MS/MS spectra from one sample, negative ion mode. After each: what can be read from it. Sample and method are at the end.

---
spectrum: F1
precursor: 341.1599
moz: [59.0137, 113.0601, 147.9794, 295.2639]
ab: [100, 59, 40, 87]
ion: ["C2H3O2-", "C6H9O2-", null, null]
Result: Tentative composition C17H25O7-. Confidence 0.90. The spectrum may be mixed. It comes off at 350 s. CE 30.

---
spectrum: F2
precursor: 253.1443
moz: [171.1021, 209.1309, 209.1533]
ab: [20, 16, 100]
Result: Likely formula C14H22O4 ([M-H]-, ion C14H21O4-). The spectrum may be mixed. It comes off at 350 s. CE 30.

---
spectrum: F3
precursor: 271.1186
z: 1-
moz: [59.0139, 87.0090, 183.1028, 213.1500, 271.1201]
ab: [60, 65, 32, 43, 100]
ion: ["C2H3O2-", "C3H3O3-", "C10H15O3- loss of C3H4O3", null, "C13H19O6- (precursor)"]
Result: Tentative composition C13H19O6-. Confidence 0.62. It comes off at 350 s. CE 30.

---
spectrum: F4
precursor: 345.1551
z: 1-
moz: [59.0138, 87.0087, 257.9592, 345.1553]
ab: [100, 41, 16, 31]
ion: ["C2H3O2-", "C3H3O3-", null, "C16H25O8- (precursor)"]
Result: Tentative composition C16H25O8-. Confidence 0.89. It comes off at 350 s. CE 30.

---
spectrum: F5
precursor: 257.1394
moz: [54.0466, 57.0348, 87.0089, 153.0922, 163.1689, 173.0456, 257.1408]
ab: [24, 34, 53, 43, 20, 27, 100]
ion: [null, "C3H5O-", "C3H3O3-", "C9H13O2-", null, "C7H9O5- loss of C6H12", "C13H21O5- (precursor)"]
Result: Composition C13H21O5-; not identified further. A better scan would help confirm this. Confidence 0.97. The spectrum may be mixed. It comes off at 350 s. CE 30.

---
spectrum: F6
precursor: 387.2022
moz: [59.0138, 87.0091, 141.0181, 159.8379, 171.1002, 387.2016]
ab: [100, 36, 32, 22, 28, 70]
ion: ["C2H3O2-", "C3H3O3-", null, null, null, "C19H31O8- (precursor)"]
Result: Tentative composition C19H31O8-. Confidence 0.67. The spectrum may be mixed. It comes off at 351 s. CE 30.

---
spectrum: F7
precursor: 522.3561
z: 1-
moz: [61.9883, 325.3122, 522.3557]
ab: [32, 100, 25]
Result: Tentative composition C26H53NO7P-. It comes off at 351 s. CE 30.

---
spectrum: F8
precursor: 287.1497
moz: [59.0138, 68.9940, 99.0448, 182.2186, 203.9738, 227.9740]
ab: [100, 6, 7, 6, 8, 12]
ion: ["C2H3O2-", null, "C5H7O2-", null, null, null]
Result: Tentative composition C14H23O6-. Confidence 0.57. The spectrum may be mixed. It comes off at 351 s. CE 30.

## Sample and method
Organism or sample type: Caenorhabditis elegans
Acquired on: Thermo Orbitrap ID-X Tribrid
Sample metadata: method: negative mode lipidomics, C18; genotype: wild type; material: whole worms (day 1 adults); time: day 1 adult; medium: NGM plates with OP50, 51 mM NaCl; chromatography: Reversed phase; Thermo Accucore Vanquish C18+ UHPLC (100 x 2.1mm, 1.5um)
Study: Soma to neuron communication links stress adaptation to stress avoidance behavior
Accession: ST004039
